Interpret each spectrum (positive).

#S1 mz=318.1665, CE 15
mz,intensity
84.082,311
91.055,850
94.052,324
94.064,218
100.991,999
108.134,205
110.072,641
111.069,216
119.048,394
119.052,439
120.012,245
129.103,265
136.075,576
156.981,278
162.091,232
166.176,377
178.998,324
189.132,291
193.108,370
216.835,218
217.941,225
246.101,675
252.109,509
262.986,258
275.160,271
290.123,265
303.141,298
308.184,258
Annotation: Unknown. The spectrum may be mixed. It comes off at 129 s.

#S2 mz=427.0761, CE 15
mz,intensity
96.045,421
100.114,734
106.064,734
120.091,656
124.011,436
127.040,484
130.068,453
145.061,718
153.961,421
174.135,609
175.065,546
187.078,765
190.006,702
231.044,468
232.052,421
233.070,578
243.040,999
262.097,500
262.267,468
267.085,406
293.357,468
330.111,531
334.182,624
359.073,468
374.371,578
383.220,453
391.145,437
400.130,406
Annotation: No annotation. It comes off at 135 s.

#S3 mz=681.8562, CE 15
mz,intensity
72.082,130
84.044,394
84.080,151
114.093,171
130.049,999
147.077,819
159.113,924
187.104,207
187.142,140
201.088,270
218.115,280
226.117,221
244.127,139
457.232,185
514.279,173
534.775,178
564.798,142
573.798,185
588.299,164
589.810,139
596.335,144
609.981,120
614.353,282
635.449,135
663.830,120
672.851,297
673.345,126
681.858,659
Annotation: No confident match or formula. The spectrum may be mixed. It comes off at 138 s.

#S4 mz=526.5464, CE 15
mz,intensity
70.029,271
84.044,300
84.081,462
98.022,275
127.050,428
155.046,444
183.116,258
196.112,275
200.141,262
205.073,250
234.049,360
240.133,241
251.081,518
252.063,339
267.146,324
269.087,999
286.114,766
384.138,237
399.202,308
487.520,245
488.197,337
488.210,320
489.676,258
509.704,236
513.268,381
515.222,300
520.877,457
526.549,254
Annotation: Unassigned. The spectrum may be mixed. It comes off at 150 s.

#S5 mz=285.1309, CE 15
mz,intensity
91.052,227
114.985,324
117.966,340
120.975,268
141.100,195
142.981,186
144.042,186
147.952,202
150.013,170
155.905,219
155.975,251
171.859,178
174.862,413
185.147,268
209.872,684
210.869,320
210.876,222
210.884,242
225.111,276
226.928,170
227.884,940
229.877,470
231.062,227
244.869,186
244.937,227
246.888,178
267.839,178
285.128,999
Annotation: Mass differences fit C2H4O2 to 225.111. It comes off at 157 s.

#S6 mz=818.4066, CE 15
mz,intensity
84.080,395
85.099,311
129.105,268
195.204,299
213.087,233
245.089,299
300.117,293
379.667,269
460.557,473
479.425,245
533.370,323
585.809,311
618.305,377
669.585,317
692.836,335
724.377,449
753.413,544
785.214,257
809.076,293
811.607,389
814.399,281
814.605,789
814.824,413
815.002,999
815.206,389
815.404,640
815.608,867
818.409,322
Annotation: Not annotated. The spectrum may be mixed. It comes off at 161 s.

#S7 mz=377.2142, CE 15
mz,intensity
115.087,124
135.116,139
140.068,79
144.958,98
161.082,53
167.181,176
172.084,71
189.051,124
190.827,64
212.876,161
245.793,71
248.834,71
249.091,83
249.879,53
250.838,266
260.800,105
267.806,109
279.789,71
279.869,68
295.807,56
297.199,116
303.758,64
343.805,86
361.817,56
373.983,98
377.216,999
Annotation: No confident match or formula. It comes off at 176 s.

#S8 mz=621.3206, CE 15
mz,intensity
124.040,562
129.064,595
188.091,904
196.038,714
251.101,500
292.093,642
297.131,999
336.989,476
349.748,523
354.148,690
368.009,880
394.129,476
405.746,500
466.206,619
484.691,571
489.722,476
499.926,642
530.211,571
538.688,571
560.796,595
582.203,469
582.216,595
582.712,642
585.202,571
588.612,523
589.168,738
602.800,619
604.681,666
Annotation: The ion is C27H46N6NaO9+. A better scan would help confirm this. Much of the strong signal is not assigned to this ion. It comes off at 184 s.

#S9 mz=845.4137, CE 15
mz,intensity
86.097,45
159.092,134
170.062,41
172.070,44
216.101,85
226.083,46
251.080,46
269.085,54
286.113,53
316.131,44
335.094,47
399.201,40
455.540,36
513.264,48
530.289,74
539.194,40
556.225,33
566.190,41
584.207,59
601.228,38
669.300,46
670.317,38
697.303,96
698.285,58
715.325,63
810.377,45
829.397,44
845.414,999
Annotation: Mass differences fit H2O + NH3 to 810.377. It comes off at 233 s.

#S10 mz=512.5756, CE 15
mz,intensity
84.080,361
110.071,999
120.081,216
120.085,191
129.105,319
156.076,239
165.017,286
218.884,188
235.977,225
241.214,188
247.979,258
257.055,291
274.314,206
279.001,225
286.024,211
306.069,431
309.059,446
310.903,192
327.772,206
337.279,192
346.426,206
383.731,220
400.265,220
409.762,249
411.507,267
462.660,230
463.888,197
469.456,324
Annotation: Reads as multiply charged ion. Another ion of the same compound would help confirm this. Confidence 0.90. The spectrum may be mixed. It comes off at 237 s.

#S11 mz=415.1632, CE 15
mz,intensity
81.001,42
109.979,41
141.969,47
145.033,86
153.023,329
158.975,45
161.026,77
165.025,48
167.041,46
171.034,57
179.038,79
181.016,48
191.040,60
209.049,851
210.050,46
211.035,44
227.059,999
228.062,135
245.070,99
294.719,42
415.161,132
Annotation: Reads as metal adduct ion. Confidence 0.53. It comes off at 270 s.

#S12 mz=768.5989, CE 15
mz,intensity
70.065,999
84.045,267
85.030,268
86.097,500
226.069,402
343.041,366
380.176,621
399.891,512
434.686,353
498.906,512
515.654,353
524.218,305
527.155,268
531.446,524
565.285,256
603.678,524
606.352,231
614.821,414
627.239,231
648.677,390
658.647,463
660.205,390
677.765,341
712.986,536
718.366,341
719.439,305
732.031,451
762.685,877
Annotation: No annotation. The spectrum may be mixed. It comes off at 324 s.

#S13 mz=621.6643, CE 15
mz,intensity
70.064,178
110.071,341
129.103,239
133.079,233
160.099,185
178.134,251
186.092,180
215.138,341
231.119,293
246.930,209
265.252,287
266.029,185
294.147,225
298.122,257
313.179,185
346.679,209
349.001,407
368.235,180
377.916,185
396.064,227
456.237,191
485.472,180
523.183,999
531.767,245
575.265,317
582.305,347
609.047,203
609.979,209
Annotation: Unknown. The spectrum may be mixed. It comes off at 346 s.

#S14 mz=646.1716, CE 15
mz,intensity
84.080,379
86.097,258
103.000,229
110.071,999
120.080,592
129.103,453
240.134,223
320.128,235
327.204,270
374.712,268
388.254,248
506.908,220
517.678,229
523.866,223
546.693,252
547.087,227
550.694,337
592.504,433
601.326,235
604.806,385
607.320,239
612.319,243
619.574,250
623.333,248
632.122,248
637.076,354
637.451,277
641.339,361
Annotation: Unassigned. The spectrum may be mixed. It comes off at 354 s.

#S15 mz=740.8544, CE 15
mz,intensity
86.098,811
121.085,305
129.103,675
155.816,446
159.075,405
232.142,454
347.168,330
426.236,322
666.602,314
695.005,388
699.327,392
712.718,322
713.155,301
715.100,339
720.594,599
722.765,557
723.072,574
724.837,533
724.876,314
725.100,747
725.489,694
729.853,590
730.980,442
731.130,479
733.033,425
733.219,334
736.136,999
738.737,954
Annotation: Not annotated. The spectrum may be mixed. It comes off at 358 s.

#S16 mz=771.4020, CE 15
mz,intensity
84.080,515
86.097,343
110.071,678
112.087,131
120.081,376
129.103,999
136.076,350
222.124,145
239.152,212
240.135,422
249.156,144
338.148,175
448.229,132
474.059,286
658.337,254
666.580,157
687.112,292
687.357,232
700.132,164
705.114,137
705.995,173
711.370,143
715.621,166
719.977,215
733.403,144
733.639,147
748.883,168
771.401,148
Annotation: No confident match or formula. The spectrum may be mixed. It comes off at 362 s.

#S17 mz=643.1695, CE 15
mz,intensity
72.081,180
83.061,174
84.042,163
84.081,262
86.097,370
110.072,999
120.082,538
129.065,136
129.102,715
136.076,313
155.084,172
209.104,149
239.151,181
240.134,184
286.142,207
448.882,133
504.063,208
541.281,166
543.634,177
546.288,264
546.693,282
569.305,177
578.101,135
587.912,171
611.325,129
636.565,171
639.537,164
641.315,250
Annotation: No confident match or formula. The spectrum may be mixed. It comes off at 363 s.

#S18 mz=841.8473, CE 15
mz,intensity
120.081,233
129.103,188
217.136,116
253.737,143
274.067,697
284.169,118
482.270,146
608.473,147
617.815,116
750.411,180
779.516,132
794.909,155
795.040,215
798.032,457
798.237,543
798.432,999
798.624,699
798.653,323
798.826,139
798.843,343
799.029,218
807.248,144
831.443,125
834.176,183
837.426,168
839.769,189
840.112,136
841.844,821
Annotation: Mass differences fit HNCO to 798.843. The spectrum may be mixed. It comes off at 371 s.

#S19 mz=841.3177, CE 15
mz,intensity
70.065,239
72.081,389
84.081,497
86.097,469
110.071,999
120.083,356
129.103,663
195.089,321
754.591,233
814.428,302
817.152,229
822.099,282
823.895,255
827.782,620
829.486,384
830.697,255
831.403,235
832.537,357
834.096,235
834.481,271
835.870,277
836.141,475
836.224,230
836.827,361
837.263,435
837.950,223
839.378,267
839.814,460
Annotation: Unknown. The spectrum may be mixed. It comes off at 380 s.

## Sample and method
MS platform: Waters SYNAPT G2-S
